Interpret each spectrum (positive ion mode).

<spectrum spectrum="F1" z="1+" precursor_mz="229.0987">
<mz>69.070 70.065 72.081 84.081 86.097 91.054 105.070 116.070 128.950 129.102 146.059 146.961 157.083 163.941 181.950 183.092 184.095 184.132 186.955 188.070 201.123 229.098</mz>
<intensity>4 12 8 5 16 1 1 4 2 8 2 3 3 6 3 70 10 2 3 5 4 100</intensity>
<assignment>"C5H9+" "C4H8N+" "" "" "" "" "" "" "" "" "" "" "" "" "" "C12H11N2+ (loss of CH2O2)" "" "" "" "C11H10NO2+ (loss of C2H3N)" "" "precursor"</assignment>
</spectrum>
Best ion formula, uncertain: C13H13N2O2+. A better scan would help confirm this. Estimated probability 0.66. Observed at 114 s.

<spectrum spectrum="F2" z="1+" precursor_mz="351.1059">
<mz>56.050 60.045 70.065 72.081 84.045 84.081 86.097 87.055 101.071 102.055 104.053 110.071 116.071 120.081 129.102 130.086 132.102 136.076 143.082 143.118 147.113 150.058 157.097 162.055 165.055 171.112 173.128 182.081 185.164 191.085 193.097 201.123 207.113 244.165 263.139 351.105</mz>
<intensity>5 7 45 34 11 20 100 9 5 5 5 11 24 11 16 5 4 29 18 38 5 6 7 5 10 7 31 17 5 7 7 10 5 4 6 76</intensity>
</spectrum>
Ranked ion formulas (unconfirmed): C11H20N4O7P+ 0.17. Fragments with one fitting formula: 120.081 C8H10N+, 116.071 C5H10NO2+, 101.071 C4H9N2O+, 87.055 C3H7N2O+, 86.097 C5H12N+, 84.081 C5H10N+, 84.045 C4H6NO+, 72.081 C4H10N+, 70.065 C4H8N+, 60.045 C2H6NO+. Observed at 112 s.

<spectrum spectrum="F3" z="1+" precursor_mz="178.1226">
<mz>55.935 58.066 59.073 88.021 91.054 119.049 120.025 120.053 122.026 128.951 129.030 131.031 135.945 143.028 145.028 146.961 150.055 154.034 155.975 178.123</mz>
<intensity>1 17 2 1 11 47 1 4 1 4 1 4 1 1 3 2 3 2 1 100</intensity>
<assignment>"" "C3H8N+ dimethyliminium" "" "" "C7H7+ (loss of C4H9NO)" "C8H7O+ (*CC(=O)c1ccccc1)" "" "" "" "" "" "" "" "" "" "" "" "" "" "precursor"</assignment>
</spectrum>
Likely trimethyl(phenacyl)azanium, C[N+](C)(C)CC(=O)c1ccccc1 (C11H16NO, [M]+). A better scan would help confirm this. Estimated probability 0.72. Observed at 117 s.
Ranked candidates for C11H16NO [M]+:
- trimethyl(phenacyl)azanium, C[N+](C)(C)CC(=O)c1ccccc1 0.72
- not listed 0.28

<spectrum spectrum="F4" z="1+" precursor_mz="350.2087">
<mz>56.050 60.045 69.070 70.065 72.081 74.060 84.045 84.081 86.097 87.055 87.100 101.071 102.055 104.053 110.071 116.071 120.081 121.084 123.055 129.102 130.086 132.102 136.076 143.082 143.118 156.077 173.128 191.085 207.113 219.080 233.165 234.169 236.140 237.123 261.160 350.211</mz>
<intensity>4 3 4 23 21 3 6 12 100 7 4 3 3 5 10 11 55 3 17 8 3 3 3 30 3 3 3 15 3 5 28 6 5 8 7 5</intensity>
<assignment>"" "" "C5H9+" "C4H8N+" "C4H10N+" "" "C4H6NO+" "C5H10N+" "C5H12N+" "C3H7N2O+" "" "" "" "" "C5H8N3+" "C5H10NO2+" "C8H10N+" "" "C6H7N2O+" "C6H13N2O+" "" "" "" "C6H11N2O2+" "" "" "" "C15H11+" "" "" "C14H21N2O+" "" "C12H18N3O2+" "C12H17N2O3+" "C15H21N2O2+ (loss of C3H7NO2)" "precursor"</assignment>
</spectrum>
Tentatively Leu-Ala-Phe, CC(C)CC(N)C(=O)NC(C)C(=O)NC(Cc1ccccc1)C(=O)O or a related isomer (C18H27N3O4, [M+H]+). Class: Polypeptides. Estimated probability 0.52. Observed at 118 s.

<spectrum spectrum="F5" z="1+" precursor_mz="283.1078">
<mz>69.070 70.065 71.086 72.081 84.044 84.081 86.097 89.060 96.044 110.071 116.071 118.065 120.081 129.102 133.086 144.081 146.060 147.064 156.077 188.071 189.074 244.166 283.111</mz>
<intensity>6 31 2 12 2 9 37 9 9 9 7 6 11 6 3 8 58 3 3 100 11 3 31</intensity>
<assignment>"C5H9+" "C4H8N+" "" "" "" "" "" "" "C5H6NO+" "" "" "C8H8N+" "C8H10N+" "" "" "C10H10N+" "C9H8NO+" "" "" "C11H10NO2+ (loss of C5H5NO)" "" "" ""</assignment>
</spectrum>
Composition C16H15N2O3+; not identified further. A better scan would help confirm this. Estimated probability 0.92. Observed at 115 s.
Ranked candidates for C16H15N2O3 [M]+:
- O=C(O)C(Cc1c[nH]c2ccccc12)[n+]1cccc(O)c1 (in silico) 0.18
- not listed 0.82

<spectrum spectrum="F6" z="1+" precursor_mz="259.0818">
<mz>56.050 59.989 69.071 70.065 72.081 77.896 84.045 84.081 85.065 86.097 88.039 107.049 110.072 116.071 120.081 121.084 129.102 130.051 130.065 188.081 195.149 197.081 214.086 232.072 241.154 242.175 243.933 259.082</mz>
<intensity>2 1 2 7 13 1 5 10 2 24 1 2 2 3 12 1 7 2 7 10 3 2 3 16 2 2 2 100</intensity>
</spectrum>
Best ion formula, uncertain: C12H11N4O3+. A better scan would help confirm this. Observed at 116 s.

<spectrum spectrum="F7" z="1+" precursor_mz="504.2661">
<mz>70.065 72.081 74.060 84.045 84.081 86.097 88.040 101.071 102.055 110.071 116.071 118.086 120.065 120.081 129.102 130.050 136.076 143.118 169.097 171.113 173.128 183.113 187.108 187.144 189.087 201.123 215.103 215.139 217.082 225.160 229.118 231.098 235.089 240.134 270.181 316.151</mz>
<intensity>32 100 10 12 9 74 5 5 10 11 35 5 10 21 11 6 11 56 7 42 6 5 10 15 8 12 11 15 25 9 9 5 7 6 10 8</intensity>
<assignment>"C4H8N+" "C4H10N+" "C3H8NO+" "C4H6NO+" "C5H10N+" "C5H12N+" "C3H6NO2+" "C4H9N2O+" "C4H8NO2+" "C5H8N3+" "C5H10NO2+" "C5H12NO2+" "C4H10NO3+" "C8H10N+" "C6H13N2O+" "C5H8NO3+" "C8H10NO+" "C7H15N2O+" "C8H13N2O2+" "C8H15N2O2+" "C8H17N2O2+" "C9H15N2O2+" "C8H15N2O3+" "C9H19N2O2+" "C7H13N2O4+" "C9H17N2O3+" "C9H15N2O4+" "C10H19N2O3+" "C8H13N2O5+" "C12H21N2O2+" "C10H17N2O4+" "C9H15N2O5+" "" "C11H18N3O3+" "C13H24N3O3+" "C13H22N3O6+"</assignment>
</spectrum>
Best ion formula, uncertain: C21H38N5O9+. Estimated probability 0.59. Observed at 111 s.

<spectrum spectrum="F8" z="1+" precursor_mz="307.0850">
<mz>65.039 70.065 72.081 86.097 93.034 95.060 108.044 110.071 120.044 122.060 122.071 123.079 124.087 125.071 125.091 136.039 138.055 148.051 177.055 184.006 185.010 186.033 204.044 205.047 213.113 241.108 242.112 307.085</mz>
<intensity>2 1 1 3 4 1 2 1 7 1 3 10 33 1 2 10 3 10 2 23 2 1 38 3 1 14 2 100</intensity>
<assignment>"C5H5+" "" "" "" "C6H5O+" "" "C6H6NO+" "" "C7H6NO+ (*c1ccc(NC=O)cc1)" "" "C6H8N3+ (*Nc1nc(C)cc(C)n1)" "C6H9N3+•" "C6H10N3+ (*Nc1nc(C)cc(C)n1)" "" "" "C7H6NO2+" "C7H8NO2+" "C7H6N3O+" "C10H9O3+" "C7H6NO3S+ (*S(=O)(=O)c1ccc(NC=O)cc1)" "" "" "C6H10N3O3S+" "" "" "C13H13N4O+ (loss of H2O2S)" "" "precursor"</assignment>
</spectrum>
Likely Cc1cc(C)nc(NS(=O)(=O)c2ccc(NC=O)cc2)n1 (C13H14N4O3S, [M+H]+). Class: Benzene and substituted derivatives. Estimated probability 0.73. Observed at 118 s.
Ranked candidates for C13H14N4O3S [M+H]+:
- Cc1cc(C)nc(NS(=O)(=O)c2ccc(NC=O)cc2)n1 0.73
- not listed 0.27

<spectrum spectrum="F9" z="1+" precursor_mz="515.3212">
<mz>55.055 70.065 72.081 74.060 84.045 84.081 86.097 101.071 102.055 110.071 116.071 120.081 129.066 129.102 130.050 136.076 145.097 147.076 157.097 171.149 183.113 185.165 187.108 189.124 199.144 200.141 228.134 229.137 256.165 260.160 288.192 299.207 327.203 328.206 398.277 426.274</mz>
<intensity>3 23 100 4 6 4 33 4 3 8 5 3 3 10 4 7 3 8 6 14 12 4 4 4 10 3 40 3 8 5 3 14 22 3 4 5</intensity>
<assignment>"" "C4H8N+" "C4H10N+" "" "C4H6NO+" "C5H10N+" "C5H12N+" "C4H9N2O+" "" "C5H8N3+" "C5H10NO2+" "" "" "C6H13N2O+" "C5H8NO3+" "C8H10NO+" "" "C5H11N2O3+" "C7H13N2O2+" "C9H19N2O+" "C9H15N2O2+" "" "" "C8H17N2O3+" "C10H19N2O2+" "" "C10H18N3O3+" "" "C12H22N3O3+" "C11H22N3O4+" "" "C14H27N4O3+" "C15H27N4O4+" "" "" ""</assignment>
</spectrum>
Best ion formula, uncertain: C23H43N6O7+. A better scan would help confirm this. Estimated probability 0.71. Observed at 115 s.

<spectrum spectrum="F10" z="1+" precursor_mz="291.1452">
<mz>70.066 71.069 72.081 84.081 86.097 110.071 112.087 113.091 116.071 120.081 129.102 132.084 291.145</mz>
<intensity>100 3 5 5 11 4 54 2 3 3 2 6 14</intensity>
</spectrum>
Ranked ion formulas (unconfirmed): C14H19N4O3+ 0.80. Top candidate: [M+H]+ of C14H18N4O3. Assuming C14H19N4O3+: main product ions: 112.087 C5H10N3+, 110.071 C5H8N3+, 86.097 C5H12N+, 84.081 C5H10N+, 72.081 C4H10N+, 70.066 C4H8N+. Observed at 113 s.

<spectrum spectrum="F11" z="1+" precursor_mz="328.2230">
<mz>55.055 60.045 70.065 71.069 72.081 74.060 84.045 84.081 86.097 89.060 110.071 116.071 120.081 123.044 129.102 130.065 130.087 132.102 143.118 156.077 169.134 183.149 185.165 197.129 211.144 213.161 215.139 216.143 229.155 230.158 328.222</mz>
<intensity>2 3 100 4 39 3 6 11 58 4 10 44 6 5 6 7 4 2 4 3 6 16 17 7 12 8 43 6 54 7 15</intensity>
<assignment>"" "" "C4H8N+" "" "C4H10N+" "" "C4H6NO+" "C5H10N+" "C5H12N+" "" "C5H8N3+" "C5H10NO2+" "C8H10N+" "C7H7O2+" "C6H13N2O+" "C9H8N+" "" "" "C7H15N2O+" "" "C9H17N2O+" "C10H19N2O+" "C10H21N2O+" "C10H17N2O2+" "C11H19N2O2+" "C11H21N2O2+" "C10H19N2O3+" "" "C11H21N2O3+ (loss of C5H9NO)" "" "precursor"</assignment>
</spectrum>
Tentatively Leu-Val-Pro, CC(C)CC(N)C(=O)NC(C(=O)N1CCCC1C(=O)O)C(C)C or a related isomer (C16H29N3O4, [M+H]+). Class: Carboxylic acids and derivatives. Estimated probability 0.51. Observed at 112 s.
Ranked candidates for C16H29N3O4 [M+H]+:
- Ile-Val-Pro, CCC(C)C(N)C(=O)NC(C(=O)N1CCCC1C(=O)O)C(C)C 0.14
- Leu-Val-Pro, CC(C)CC(N)C(=O)NC(C(=O)N1CCCC1C(=O)O)C(C)C 0.06
- Val-Ile-Pro, CCC(C)C(NC(=O)C(N)C(C)C)C(=O)N1CCCC1C(=O)O 0.06
- not listed 0.74

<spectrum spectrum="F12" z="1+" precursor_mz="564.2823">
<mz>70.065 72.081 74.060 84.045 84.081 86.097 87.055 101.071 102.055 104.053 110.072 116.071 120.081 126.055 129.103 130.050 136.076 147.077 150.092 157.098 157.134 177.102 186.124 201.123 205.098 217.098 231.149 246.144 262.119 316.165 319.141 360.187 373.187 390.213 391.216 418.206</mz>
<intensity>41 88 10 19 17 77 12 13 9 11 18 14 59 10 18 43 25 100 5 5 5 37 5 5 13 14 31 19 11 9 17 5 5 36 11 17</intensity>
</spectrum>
Fragments with one fitting formula: 130.050 C5H8NO3+, 120.081 C8H10N+, 116.071 C5H10NO2+, 102.055 C4H8NO2+, 101.071 C4H9N2O+, 87.055 C3H7N2O+, 86.097 C5H12N+, 84.081 C5H10N+, 84.045 C4H6NO+, 74.060 C3H8NO+, 72.081 C4H10N+, 70.065 C4H8N+. Observed at 112 s.

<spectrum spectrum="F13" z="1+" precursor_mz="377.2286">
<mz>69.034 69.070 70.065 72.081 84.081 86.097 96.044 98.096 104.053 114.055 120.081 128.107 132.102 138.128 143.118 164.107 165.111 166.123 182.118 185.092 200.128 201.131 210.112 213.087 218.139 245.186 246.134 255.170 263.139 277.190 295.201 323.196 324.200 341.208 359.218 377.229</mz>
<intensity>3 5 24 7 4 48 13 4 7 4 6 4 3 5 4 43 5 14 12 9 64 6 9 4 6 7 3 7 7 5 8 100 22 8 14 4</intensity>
<assignment>"" "C5H9+" "C4H8N+" "C4H10N+" "" "C5H12N+" "C5H6NO+" "C6H12N+" "" "" "C8H10N+" "" "" "C9H16N+" "C7H15N2O+" "C10H14NO+" "" "C10H16NO+" "C10H16NO2+" "C8H13N2O3+" "C10H18NO3+" "" "" "" "C10H20NO4+" "C12H25N2O3+" "" "C13H23N2O3+" "C14H19N2O3+" "C16H25N2O2+" "C16H27N2O3+ (loss of CH6O4)" "C17H27N2O4+ (loss of 3 H2O)" "" "C17H29N2O5+ (loss of 2 H2O)" "C17H31N2O6+ (loss of H2O)" "precursor"</assignment>
</spectrum>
Ion C17H33N2O7+, likely [M+H]+ of C17H32N2O7; structure open. Class: Carboxylic acids and derivatives. Estimated probability 0.89. Observed at 116 s.

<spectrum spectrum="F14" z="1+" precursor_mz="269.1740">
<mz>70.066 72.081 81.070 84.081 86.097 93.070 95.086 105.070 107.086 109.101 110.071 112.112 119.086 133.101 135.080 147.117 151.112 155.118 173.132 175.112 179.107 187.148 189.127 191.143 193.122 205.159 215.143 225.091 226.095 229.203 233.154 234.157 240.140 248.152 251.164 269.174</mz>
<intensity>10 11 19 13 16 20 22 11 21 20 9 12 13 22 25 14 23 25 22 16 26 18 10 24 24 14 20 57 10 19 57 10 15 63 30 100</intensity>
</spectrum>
Neutral losses: H2O to 251.164, 2 H2O to 233.154, 3 H2O to 215.143, CH2O2 + H2O to 205.159. Fragments with one fitting formula: 147.117 C11H15+, 133.101 C10H13+, 119.086 C9H11+, 112.112 C7H14N+, 109.101 C8H13+, 107.086 C8H11+, 105.070 C8H9+, 95.086 C7H11+, 93.070 C7H9+, 86.097 C5H12N+, 84.081 C5H10N+, 81.070 C6H9+, 72.081 C4H10N+, 70.066 C4H8N+. Observed at 118 s.

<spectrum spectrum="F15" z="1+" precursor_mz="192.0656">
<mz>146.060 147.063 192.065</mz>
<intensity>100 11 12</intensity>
<assignment>"C9H8NO+ (loss of CH2O2)" "" "precursor"</assignment>
</spectrum>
[M+H]+ of C10H9NO3; best candidate, uncertain: 5-hydroxyindole-3-acetic acid, O=C(O)Cc1c[nH]c2ccc(O)cc12. Estimated probability 0.52. Observed at 117 s.
Ranked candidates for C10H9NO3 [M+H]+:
- 5-hydroxyindole-3-acetic acid, O=C(O)Cc1c[nH]c2ccc(O)cc12 0.52
- (2-oxo-2,3-dihydro-1H-indol-3-yl)acetic acid, O=C(O)CC1C(O)=Nc2ccccc21 0.04
- not listed 0.44

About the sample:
Organism or sample type: Mus musculus
Mass spectrometer: Q Exactive
Material: feces
Strain: C57BL/6N
Method: C18 UHPLC, Q Exactive, positive mode
Study: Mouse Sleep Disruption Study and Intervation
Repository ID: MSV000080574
